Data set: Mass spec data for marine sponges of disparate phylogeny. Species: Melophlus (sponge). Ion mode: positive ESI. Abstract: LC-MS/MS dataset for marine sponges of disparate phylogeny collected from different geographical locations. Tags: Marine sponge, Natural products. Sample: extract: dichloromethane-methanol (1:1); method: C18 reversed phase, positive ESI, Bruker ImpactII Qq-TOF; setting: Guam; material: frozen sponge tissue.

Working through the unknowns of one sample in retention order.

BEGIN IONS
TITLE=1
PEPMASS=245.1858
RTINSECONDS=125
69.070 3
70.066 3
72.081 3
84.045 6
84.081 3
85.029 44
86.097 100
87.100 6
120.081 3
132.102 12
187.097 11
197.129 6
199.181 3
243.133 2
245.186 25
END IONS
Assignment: Likely H-Ile-Leu-OH, CCC(C)C(N)C(=O)NC(CC(C)C)C(=O)O or a close isomer (C12H24N2O3, [M+H]+). Likely class: Carboxylic acids and derivatives.
Candidates for C12H24N2O3 [M+H]+, with the chance of each: Leucylleucine, CC(C)CC(N)C(=O)NC(CC(C)C)C(=O)O, p=0.30 | H-Leu-Ile-OH, CCC(C)C(NC(=O)C(N)CC(C)C)C(=O)O, p=0.05 | H-Ile-Leu-OH, CCC(C)C(N)C(=O)NC(CC(C)C)C(=O)O, p=0.04 | Isoleucylisoleucine, CCC(C)C(N)C(=O)NC(C(=O)O)C(C)CC, p=0.03 | not listed, p=0.58
Peaks: 84.045 = C4H6NO+ (C8H19NO2 lost) | 85.029 = C4H5O2+ (C8H20N2O lost) | 86.097 = C5H12N+ (C7H13NO3 lost) | 132.102 = C6H14NO2+ (C6H11NO lost) | 197.129 = C10H17N2O2+ (C2H8O lost) | 245.186 = precursor

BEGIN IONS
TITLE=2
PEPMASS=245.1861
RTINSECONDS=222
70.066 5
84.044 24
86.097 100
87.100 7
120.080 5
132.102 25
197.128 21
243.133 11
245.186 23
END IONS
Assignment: Likely Leucylleucine, CC(C)CC(N)C(=O)NC(CC(C)C)C(=O)O or a close isomer (C12H24N2O3, [M+H]+). Likely class: Carboxylic acids and derivatives.
Candidates for C12H24N2O3 [M+H]+, with the chance of each: Leucylleucine, CC(C)CC(N)C(=O)NC(CC(C)C)C(=O)O, p=0.20 | H-Leu-Ile-OH, CCC(C)C(NC(=O)C(N)CC(C)C)C(=O)O, p=0.11 | H-Ile-Leu-OH, CCC(C)C(N)C(=O)NC(CC(C)C)C(=O)O, p=0.06 | Isoleucylisoleucine, CCC(C)C(N)C(=O)NC(C(=O)O)C(C)CC, p=0.03 | not listed, p=0.60
Peaks: 70.066 = C4H8N+ (C8H17NO3 lost) | 84.044 = C4H6NO+ (C8H19NO2 lost) | 86.097 = C5H12N+ (C7H13NO3 lost) | 120.080 = C8H10N+ (C4H15NO3 lost) | 132.102 = C6H14NO2+ (C6H11NO lost) | 197.128 = C10H17N2O2+ (C2H8O lost) | 245.186 = precursor

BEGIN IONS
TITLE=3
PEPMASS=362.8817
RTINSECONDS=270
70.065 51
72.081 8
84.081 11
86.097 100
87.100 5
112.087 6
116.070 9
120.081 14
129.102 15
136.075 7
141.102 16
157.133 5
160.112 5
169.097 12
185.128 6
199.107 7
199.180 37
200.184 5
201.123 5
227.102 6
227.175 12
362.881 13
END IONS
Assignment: Small ions: 160.112 C11H14N+, 120.081 C8H10N+, 116.070 C5H10NO2+, 86.097 C5H12N+, 84.081 C5H10N+, 72.081 C4H10N+, 70.065 C4H8N+. Often a marker: 86.097 (leucine or isoleucine immonium), 70.065 (proline immonium); isomers are possible.

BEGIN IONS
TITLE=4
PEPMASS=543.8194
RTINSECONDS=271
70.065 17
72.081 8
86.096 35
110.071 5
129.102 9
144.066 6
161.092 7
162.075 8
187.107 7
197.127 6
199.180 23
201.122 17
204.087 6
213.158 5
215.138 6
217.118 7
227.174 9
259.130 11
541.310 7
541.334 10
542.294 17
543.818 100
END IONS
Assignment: Small ions: 144.066 C6H10NO3+, 86.096 C5H12N+, 72.081 C4H10N+, 70.065 C4H8N+. Often a marker: 86.096 (leucine or isoleucine immonium), 70.065 (proline immonium); isomers are possible.

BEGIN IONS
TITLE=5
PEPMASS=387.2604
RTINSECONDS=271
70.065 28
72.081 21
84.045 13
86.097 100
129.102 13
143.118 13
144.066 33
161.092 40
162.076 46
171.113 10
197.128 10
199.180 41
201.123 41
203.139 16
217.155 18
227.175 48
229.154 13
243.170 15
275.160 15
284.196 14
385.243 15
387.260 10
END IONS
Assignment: Small ions: 144.066 C6H10NO3+, 86.097 C5H12N+, 84.045 C4H6NO+, 72.081 C4H10N+, 70.065 C4H8N+. Often a marker: 86.097 (leucine or isoleucine immonium), 70.065 (proline immonium); isomers are possible. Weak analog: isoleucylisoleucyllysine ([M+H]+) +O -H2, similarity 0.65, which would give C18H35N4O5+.

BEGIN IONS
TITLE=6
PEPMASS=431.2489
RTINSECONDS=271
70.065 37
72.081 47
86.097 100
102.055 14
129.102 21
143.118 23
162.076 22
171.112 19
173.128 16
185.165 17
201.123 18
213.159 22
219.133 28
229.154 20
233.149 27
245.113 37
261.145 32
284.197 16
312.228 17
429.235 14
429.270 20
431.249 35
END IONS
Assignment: Tentative composition C19H35N4O7+.
Peaks: 70.065 = C4H8N+ | 72.081 = C4H10N+ | 86.097 = C5H12N+ | 102.055 = C4H8NO2+ | 129.102 = C6H13N2O+ | 143.118 = C7H15N2O+ | 162.076 = C6H12NO4+ | 171.112 = C8H15N2O2+ | 173.128 = C8H17N2O2+ | 185.165 = C10H21N2O+ | 201.123 = C9H17N2O3+ | 213.159 = C11H21N2O2+ | 219.133 = C9H19N2O4+ | 229.154 = C11H21N2O3+ | 233.149 = C10H21N2O4+ (C9H14N2O3 lost) | 245.113 = C10H17N2O5+ (C9H18N2O2 lost) | 261.145 = C11H21N2O5+ (C8H14N2O2 lost) | 284.197 = C14H26N3O3+ (C5H9NO4 lost) | 312.228 = C16H30N3O3+ (C3H5NO4 lost) | 431.249 = precursor

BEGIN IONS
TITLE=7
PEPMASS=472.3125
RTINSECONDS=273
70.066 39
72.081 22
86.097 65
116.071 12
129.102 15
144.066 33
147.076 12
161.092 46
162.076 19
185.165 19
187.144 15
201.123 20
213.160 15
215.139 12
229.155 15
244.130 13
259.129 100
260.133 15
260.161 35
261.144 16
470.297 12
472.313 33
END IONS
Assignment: Tentative composition C22H42N5O6+.
Peaks: 70.066 = C4H8N+ | 72.081 = C4H10N+ | 86.097 = C5H12N+ | 116.071 = C5H10NO2+ | 129.102 = C6H13N2O+ | 144.066 = C6H10NO3+ | 147.076 = C5H11N2O3+ | 161.092 = C6H13N2O3+ | 162.076 = C6H12NO4+ | 185.165 = C10H21N2O+ | 187.144 = C9H19N2O2+ | 201.123 = C9H17N2O3+ | 213.160 = C11H21N2O2+ | 215.139 = C10H19N2O3+ | 229.155 = C11H21N2O3+ | 259.129 = C11H19N2O5+ | 260.161 = C11H22N3O4+ | 261.144 = C11H21N2O5+ | 472.313 = precursor

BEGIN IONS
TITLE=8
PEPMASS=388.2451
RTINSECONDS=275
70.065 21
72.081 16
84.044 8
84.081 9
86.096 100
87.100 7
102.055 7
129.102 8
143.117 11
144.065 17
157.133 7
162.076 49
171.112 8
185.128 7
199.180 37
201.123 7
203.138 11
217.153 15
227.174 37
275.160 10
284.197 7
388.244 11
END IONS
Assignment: Tentative composition C18H34N3O6+.
Peaks: 70.065 = C4H8N+ | 72.081 = C4H10N+ | 84.044 = C4H6NO+ | 84.081 = C5H10N+ | 86.096 = C5H12N+ | 102.055 = C4H8NO2+ | 129.102 = C6H13N2O+ | 143.117 = C7H15N2O+ | 144.065 = C6H10NO3+ | 157.133 = C8H17N2O+ | 162.076 = C6H12NO4+ | 171.112 = C8H15N2O2+ | 185.128 = C9H17N2O2+ | 199.180 = C11H23N2O+ (C7H11NO5 lost) | 201.123 = C9H17N2O3+ (C9H17NO3 lost) | 203.138 = C9H19N2O3+ (C9H15NO3 lost) | 217.153 = C10H21N2O3+ (C8H13NO3 lost) | 227.174 = C12H23N2O2+ (C6H11NO4 lost) | 275.160 = C12H23N2O5+ (C6H11NO lost) | 284.197 = C14H26N3O3+ (C4H8O3 lost) | 388.244 = precursor

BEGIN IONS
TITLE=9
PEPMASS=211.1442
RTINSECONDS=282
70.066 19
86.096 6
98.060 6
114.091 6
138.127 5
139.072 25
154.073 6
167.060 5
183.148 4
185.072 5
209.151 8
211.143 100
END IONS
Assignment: The ion is C11H19N2O2+.
Peaks: 70.066 = C4H8N+ (C7H11NO2 lost) | 86.096 = C5H12N+ (C6H7NO2 lost) | 98.060 = C5H8NO+ (C6H11NO lost) | 114.091 = C6H12NO+ (C5H7NO lost) | 138.127 = C9H16N+ (C2H3NO2 lost) | 154.073 = C7H10N2O2+• | 183.148 = C10H19N2O+ (CO lost) | 211.143 = precursor

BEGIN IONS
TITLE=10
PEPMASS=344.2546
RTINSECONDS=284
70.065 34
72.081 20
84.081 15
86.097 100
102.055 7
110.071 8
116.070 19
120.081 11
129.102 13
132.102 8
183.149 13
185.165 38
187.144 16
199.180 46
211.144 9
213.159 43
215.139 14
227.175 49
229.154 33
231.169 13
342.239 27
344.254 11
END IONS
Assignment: Tentatively Leu-Ile-Val, CCC(C)C(NC(=O)C(N)CC(C)C)C(=O)NC(C(=O)O)C(C)C or a related isomer (C17H33N3O4, [M+H]+).
Peaks: 70.065 = C4H8N+ | 72.081 = C4H10N+ | 84.081 = C5H10N+ | 86.097 = C5H12N+ | 102.055 = C4H8NO2+ | 110.071 = C5H8N3+ | 116.070 = C5H10NO2+ | 120.081 = C8H10N+ | 129.102 = C6H13N2O+ | 132.102 = C6H14NO2+ | 183.149 = C10H19N2O+ (C7H15NO3 lost) | 185.165 = C10H21N2O+ (C7H13NO3 lost) | 187.144 = C9H19N2O2+ (C8H15NO2 lost) | 199.180 = C11H23N2O+ (C6H11NO3 lost) | 211.144 = C11H19N2O2+ (C6H15NO2 lost) | 213.159 = C11H21N2O2+ (C6H13NO2 lost) | 215.139 = C10H19N2O3+ (C7H15NO lost) | 227.175 = C12H23N2O2+ (C5H11NO2 lost) | 229.154 = C11H21N2O3+ (C6H13NO lost) | 231.169 = C11H23N2O3+ (C6H11NO lost) | 344.254 = precursor

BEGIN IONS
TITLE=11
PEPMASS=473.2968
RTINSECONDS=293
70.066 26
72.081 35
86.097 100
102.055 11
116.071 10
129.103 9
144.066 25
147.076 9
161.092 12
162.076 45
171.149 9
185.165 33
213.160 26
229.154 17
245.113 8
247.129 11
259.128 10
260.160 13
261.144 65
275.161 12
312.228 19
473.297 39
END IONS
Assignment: Tentative composition C22H41N4O7+.
Peaks: 70.066 = C4H8N+ | 72.081 = C4H10N+ | 86.097 = C5H12N+ | 102.055 = C4H8NO2+ | 116.071 = C5H10NO2+ | 129.103 = C6H13N2O+ | 144.066 = C6H10NO3+ | 147.076 = C5H11N2O3+ | 161.092 = C6H13N2O3+ | 162.076 = C6H12NO4+ | 171.149 = C9H19N2O+ | 185.165 = C10H21N2O+ | 213.160 = C11H21N2O2+ | 229.154 = C11H21N2O3+ | 245.113 = C10H17N2O5+ | 247.129 = C10H19N2O5+ | 259.128 = C11H19N2O5+ | 260.160 = C11H22N3O4+ | 261.144 = C11H21N2O5+ | 275.161 = C12H23N2O5+ (C10H18N2O2 lost) | 312.228 = C16H30N3O3+ (C6H11NO4 lost) | 473.297 = precursor

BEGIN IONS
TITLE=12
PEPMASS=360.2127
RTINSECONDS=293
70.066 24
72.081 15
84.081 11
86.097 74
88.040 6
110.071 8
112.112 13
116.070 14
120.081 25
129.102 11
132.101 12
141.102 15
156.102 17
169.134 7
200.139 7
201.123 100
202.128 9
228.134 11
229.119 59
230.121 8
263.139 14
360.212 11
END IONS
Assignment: Tentatively Leu-Asp-Ile, CCC(C)C(NC(=O)C(CC(=O)O)NC(=O)C(N)CC(C)C)C(=O)O or a related isomer (C16H29N3O6, [M+H]+).
Candidates for C16H29N3O6 [M+H]+, with the chance of each: Ile-Asp-Ile, CCC(C)C(N)C(=O)NC(CC(=O)O)C(=O)NC(C(=O)O)C(C)CC, p=0.11 | Leu-Asp-Leu, CC(C)CC(N)C(=O)NC(CC(=O)O)C(=O)NC(CC(C)C)C(=O)O, p=0.08 | Leu-Asp-Ile, CCC(C)C(NC(=O)C(CC(=O)O)NC(=O)C(N)CC(C)C)C(=O)O, p=0.07 | Ile-Asp-Leu, CCC(C)C(N)C(=O)NC(CC(=O)O)C(=O)NC(CC(C)C)C(=O)O, p=0.06 | not listed, p=0.68
Peaks: 70.066 = C4H8N+ | 72.081 = C4H10N+ | 84.081 = C5H10N+ | 86.097 = C5H12N+ | 88.040 = C3H6NO2+ | 110.071 = C5H8N3+ | 112.112 = C7H14N+ | 116.070 = C5H10NO2+ | 120.081 = C8H10N+ | 129.102 = C6H13N2O+ | 132.101 = C6H14NO2+ | 141.102 = C7H13N2O+ | 156.102 = C8H14NO2+ | 169.134 = C9H17N2O+ (C7H13NO5 lost) | 200.139 = C9H18N3O2+ (C7H12O4 lost) | 201.123 = C9H17N2O3+ (C7H13NO3 lost) | 228.134 = C10H18N3O3+ (C6H12O3 lost) | 229.119 = C10H17N2O4+ (C6H13NO2 lost) | 263.139 = C14H19N2O3+ (C2H11NO3 lost) | 360.212 = precursor

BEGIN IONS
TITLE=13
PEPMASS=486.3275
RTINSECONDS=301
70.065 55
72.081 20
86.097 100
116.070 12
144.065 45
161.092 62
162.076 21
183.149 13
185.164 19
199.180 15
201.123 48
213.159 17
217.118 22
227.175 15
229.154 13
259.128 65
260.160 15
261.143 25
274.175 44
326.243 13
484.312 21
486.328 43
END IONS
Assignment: Small ions: 144.065 C6H10NO3+, 116.070 C5H10NO2+, 86.097 C5H12N+, 72.081 C4H10N+, 70.065 C4H8N+. Often a marker: 86.097 (leucine or isoleucine immonium), 70.065 (proline immonium); isomers are possible.

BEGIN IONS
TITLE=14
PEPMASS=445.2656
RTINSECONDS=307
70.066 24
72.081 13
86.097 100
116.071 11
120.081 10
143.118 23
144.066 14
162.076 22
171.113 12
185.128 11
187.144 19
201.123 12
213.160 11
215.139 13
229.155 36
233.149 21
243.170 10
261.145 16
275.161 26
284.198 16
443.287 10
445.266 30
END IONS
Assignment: Likely formula C20H36N4O7 ([M+H]+, ion C20H37N4O7+). A better scan would help confirm this.
Peaks: 70.066 = C4H8N+ | 72.081 = C4H10N+ | 86.097 = C5H12N+ | 116.071 = C5H10NO2+ | 120.081 = C8H10N+ | 143.118 = C7H15N2O+ | 144.066 = C6H10NO3+ | 162.076 = C6H12NO4+ | 171.113 = C8H15N2O2+ | 185.128 = C9H17N2O2+ | 187.144 = C9H19N2O2+ | 201.123 = C9H17N2O3+ | 213.160 = C11H21N2O2+ | 215.139 = C10H19N2O3+ | 229.155 = C11H21N2O3+ | 233.149 = C10H21N2O4+ | 243.170 = C12H23N2O3+ | 261.145 = C11H21N2O5+ (C9H16N2O2 lost) | 275.161 = C12H23N2O5+ (C8H14N2O2 lost) | 445.266 = precursor

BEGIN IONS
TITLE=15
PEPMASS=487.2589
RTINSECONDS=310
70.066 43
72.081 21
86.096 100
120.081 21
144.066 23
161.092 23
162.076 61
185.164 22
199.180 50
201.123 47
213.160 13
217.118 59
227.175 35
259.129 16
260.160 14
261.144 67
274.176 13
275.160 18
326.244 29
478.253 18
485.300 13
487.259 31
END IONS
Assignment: Small ions: 144.066 C6H10NO3+, 120.081 C8H10N+, 86.096 C5H12N+, 72.081 C4H10N+, 70.066 C4H8N+. Often a marker: 120.081 (phenylalanine immonium), 86.096 (leucine or isoleucine immonium), 70.066 (proline immonium); isomers are possible.

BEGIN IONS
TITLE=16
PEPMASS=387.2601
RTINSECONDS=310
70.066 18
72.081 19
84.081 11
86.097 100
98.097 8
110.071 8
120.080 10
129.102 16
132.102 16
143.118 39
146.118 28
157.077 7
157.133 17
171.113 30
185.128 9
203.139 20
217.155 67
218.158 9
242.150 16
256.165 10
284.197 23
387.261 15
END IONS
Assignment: Likely formula C18H34N4O5 ([M+H]+, ion C18H35N4O5+).
Peaks: 70.066 = C4H8N+ | 72.081 = C4H10N+ | 84.081 = C5H10N+ | 86.097 = C5H12N+ | 98.097 = C6H12N+ | 110.071 = C5H8N3+ | 120.080 = C8H10N+ | 129.102 = C6H13N2O+ | 132.102 = C6H14NO2+ | 143.118 = C7H15N2O+ | 146.118 = C7H16NO2+ | 157.077 = C10H9N2+ | 157.133 = C8H17N2O+ | 171.113 = C8H15N2O2+ | 185.128 = C9H17N2O2+ | 203.139 = C9H19N2O3+ (C9H16N2O2 lost) | 217.155 = C10H21N2O3+ (C8H14N2O2 lost) | 242.150 = C11H20N3O3+ (C7H15NO2 lost) | 256.165 = C12H22N3O3+ (C6H13NO2 lost) | 284.197 = C14H26N3O3+ (C4H9NO2 lost) | 387.261 = precursor

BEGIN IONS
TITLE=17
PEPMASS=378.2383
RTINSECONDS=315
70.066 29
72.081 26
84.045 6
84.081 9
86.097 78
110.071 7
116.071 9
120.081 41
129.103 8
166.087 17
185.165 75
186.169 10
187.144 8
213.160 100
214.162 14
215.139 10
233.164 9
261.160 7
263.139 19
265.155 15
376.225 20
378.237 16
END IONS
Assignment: Tentatively Leu-Val-Phe, CC(C)CC(N)C(=O)NC(C(=O)NC(Cc1ccccc1)C(=O)O)C(C)C or a related isomer (C20H31N3O4, [M+H]+). Likely class: Polypeptides.
Candidates for C20H31N3O4 [M+H]+, with the chance of each: Leu-Val-Phe, CC(C)CC(N)C(=O)NC(C(=O)NC(Cc1ccccc1)C(=O)O)C(C)C, p=0.18 | Ile-Val-Phe, CCC(C)C(N)C(=O)NC(C(=O)NC(Cc1ccccc1)C(=O)O)C(C)C, p=0.09 | Val-Ile-Phe, CCC(C)C(NC(=O)C(N)C(C)C)C(=O)NC(Cc1ccccc1)C(=O)O, p=0.03 | not listed, p=0.70
Peaks: 70.066 = C4H8N+ | 72.081 = C4H10N+ | 84.045 = C4H6NO+ | 84.081 = C5H10N+ | 86.097 = C5H12N+ | 110.071 = C5H8N3+ | 116.071 = C5H10NO2+ | 120.081 = C8H10N+ | 166.087 = C9H12NO2+ | 185.165 = C10H21N2O+ (C10H11NO3 lost) | 187.144 = C9H19N2O2+ (C11H13NO2 lost) | 213.160 = C11H21N2O2+ (C9H11NO2 lost) | 215.139 = C10H19N2O3+ (C10H13NO lost) | 233.164 = C14H21N2O+ (C6H11NO3 lost) | 261.160 = C15H21N2O2+ (C5H11NO2 lost) | 263.139 = C14H19N2O3+ (C6H13NO lost) | 265.155 = C14H21N2O3+ (C6H11NO lost) | 378.237 = precursor

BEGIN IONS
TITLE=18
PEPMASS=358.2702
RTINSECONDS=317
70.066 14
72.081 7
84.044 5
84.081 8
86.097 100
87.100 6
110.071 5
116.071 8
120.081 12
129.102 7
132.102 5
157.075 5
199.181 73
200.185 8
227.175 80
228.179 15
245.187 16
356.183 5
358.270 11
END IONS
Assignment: Likely formula C18H35N3O4 ([M+H]+, ion C18H36N3O4+).
Candidates for C18H35N3O4 [M+H]+, with the chance of each: Leu-leu-leu, CC(C)CC(N)C(=O)NC(CC(C)C)C(=O)NC(CC(C)C)C(=O)O, p=0.15 | Ile-Ile-Ile, CCC(C)C(N)C(=O)NC(C(=O)NC(C(=O)O)C(C)CC)C(C)CC, p=0.04 | not listed, p=0.81
Peaks: 70.066 = C4H8N+ | 72.081 = C4H10N+ | 84.044 = C4H6NO+ | 84.081 = C5H10N+ | 86.097 = C5H12N+ | 110.071 = C5H8N3+ | 116.071 = C5H10NO2+ | 120.081 = C8H10N+ | 129.102 = C6H13N2O+ | 132.102 = C6H14NO2+ | 157.075 = C10H9N2+ | 199.181 = C11H23N2O+ (C7H13NO3 lost) | 227.175 = C12H23N2O2+ (C6H13NO2 lost) | 245.187 = C12H25N2O3+ (C6H11NO lost) | 358.270 = precursor

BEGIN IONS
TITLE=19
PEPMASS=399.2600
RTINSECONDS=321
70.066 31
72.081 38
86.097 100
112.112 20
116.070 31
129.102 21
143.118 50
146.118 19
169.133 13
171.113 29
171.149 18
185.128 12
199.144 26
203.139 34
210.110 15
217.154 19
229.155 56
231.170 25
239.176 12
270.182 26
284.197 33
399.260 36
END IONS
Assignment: Tentative composition C19H35N4O5+.
Candidates for C19H34N4O5 [M+H]+, with the chance of each: CCC(C)C(NC(=O)C1CCCN1C(=O)C(NC(=O)C(C)N)C(C)C)C(=O)O, p=0.07 | CCC(C)C(N)C(=O)NC(C)C(=O)NC(C(=O)N1CCCC1C(=O)O)C(C)C, p=0.04 | not listed, p=0.89
Peaks: 70.066 = C4H8N+ | 72.081 = C4H10N+ | 86.097 = C5H12N+ | 112.112 = C7H14N+ | 116.070 = C5H10NO2+ | 129.102 = C6H13N2O+ | 143.118 = C7H15N2O+ | 146.118 = C7H16NO2+ | 169.133 = C9H17N2O+ | 171.113 = C8H15N2O2+ | 171.149 = C9H19N2O+ | 185.128 = C9H17N2O2+ | 199.144 = C10H19N2O2+ | 203.139 = C9H19N2O3+ (C10H16N2O2 lost) | 217.154 = C10H21N2O3+ (C9H14N2O2 lost) | 229.155 = C11H21N2O3+ (C8H14N2O2 lost) | 231.170 = C11H23N2O3+ (C8H12N2O2 lost) | 239.176 = C13H23N2O2+ (C6H12N2O3 lost) | 270.182 = C13H24N3O3+ (C6H11NO2 lost) | 284.197 = C14H26N3O3+ (C5H9NO2 lost) | 399.260 = precursor

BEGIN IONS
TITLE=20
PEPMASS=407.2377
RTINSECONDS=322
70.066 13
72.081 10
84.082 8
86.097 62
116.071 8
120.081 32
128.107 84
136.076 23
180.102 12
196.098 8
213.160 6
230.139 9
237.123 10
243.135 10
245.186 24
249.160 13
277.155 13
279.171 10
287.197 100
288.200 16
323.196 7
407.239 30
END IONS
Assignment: Neutral losses: C6H10O5 to 245.186. Candidate ion formulas, none certain: C18H35N2O8+ 0.60. The first would be C18H34N2O8 as [M+H]+. If C18H35N2O8+: fragments: 323.196 C17H27N2O4+, 287.197 C14H27N2O4+, 279.171 C15H23N2O3+, 277.155 C15H21N2O3+, 245.186 C12H25N2O3+, 243.135 C11H19N2O4+, 230.139 C11H20NO4+, 213.160 C11H21N2O2+, 196.098 C10H14NO3+, 180.102 C10H14NO2+, 136.076 C8H10NO+, 128.107 C7H14NO+, 120.081 C8H10N+, 116.071 C5H10NO2+, 86.097 C5H12N+, 84.082 C5H10N+, 72.081 C4H10N+, 70.066 C4H8N+.

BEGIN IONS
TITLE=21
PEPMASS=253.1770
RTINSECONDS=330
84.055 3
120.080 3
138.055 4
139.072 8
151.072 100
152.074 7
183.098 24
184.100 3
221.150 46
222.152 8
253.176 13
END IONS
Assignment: Neutral losses: CH4O to 221.150.

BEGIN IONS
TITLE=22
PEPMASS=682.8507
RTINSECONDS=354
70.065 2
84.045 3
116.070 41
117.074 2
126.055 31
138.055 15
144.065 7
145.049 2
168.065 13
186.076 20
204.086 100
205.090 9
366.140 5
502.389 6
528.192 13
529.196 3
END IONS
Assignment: Small ions: 144.065 C6H10NO3+, 116.070 C5H10NO2+.
